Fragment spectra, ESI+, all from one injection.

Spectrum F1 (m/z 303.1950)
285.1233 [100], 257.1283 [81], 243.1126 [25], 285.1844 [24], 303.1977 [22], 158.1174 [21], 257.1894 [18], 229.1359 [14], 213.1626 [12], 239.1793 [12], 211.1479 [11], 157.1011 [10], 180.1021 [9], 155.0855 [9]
Best ion formula, uncertain: C19H27O3+. Some main peaks are unassigned, so the spectrum may be mixed. Eluted at 218 s.

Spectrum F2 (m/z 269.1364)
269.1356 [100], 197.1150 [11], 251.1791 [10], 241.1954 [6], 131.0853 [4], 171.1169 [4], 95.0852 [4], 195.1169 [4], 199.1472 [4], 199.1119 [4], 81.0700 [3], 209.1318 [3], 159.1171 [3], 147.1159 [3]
Best ion formula, uncertain: C12H22NaO5+. The call may need more than this one scan. Eluted at 219 s.

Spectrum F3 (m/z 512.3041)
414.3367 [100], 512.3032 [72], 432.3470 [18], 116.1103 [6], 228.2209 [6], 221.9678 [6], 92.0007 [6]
Best ion formula, uncertain: C27H46NO6S+. Class: Steroids and steroid derivatives. Eluted at 220 s.
Peak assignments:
- 414.3367 C27H44NO2+
- 432.3470 C27H46NO3+
- 512.3032 C27H46NO6S+ (precursor)

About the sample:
Source given for the study: environmental samples
MS platform: Q Exactive
Method: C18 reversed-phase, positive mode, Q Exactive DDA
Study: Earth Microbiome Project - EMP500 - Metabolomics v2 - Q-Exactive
